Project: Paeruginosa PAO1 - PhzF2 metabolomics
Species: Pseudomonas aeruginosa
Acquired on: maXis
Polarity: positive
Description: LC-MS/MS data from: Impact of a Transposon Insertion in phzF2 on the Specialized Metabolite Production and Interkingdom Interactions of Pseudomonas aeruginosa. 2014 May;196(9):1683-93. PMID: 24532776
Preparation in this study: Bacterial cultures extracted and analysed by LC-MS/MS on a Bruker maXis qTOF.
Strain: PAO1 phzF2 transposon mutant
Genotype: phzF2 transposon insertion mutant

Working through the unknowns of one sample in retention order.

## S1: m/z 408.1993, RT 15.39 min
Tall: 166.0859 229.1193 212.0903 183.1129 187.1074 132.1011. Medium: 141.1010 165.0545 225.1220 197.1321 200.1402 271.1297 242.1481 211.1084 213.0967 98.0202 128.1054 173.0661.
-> Ion formula probably C16H30N3O9+.
Peak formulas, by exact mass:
  m/z 271.1297 C12H19N2O5+
  m/z 242.1481 C11H20N3O3+
  m/z 229.1193 C10H17N2O4+
  m/z 225.1220 C11H17N2O3+
  m/z 213.0967 C7H17O7+
  m/z 212.0903 C10H14NO4+
  m/z 211.1084 C10H15N2O3+
  m/z 200.1402 C9H18N3O2+
  m/z 197.1321 C15H17+
  m/z 187.1074 C8H15N2O3+
  m/z 183.1129 C9H15N2O2+
  m/z 166.0859 C9H12NO2+
  m/z 165.0545 C9H9O3+
  m/z 141.1010 C7H13N2O+
  m/z 132.1011 C6H14NO2+
  m/z 128.1054 C7H14NO+

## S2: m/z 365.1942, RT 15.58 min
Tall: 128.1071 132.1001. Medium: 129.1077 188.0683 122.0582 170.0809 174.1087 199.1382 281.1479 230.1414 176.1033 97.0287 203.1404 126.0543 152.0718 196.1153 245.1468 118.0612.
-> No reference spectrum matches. No confident formula. Losses from the precursor: C6H10O5 to 203.1404.

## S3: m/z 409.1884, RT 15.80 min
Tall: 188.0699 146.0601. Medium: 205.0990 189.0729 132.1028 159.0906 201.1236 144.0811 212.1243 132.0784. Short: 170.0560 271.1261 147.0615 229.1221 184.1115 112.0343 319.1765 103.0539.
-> C22H25N4O4+; most likely C22H24N4O4 as [M+H]+. No structure assigned.
Peak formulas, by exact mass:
  m/z 229.1221 C15H17O2+
  m/z 205.0990 C16H13+
  m/z 201.1236 C9H17N2O3+
  m/z 188.0699 C11H10NO2+
  m/z 184.1115 C13H14N+
  m/z 170.0560 C6H8N3O3+
  m/z 159.0906 C10H11N2+
  m/z 146.0601 C9H8NO+
  m/z 144.0811 C10H10N+
  m/z 132.1028 C6H14NO2+
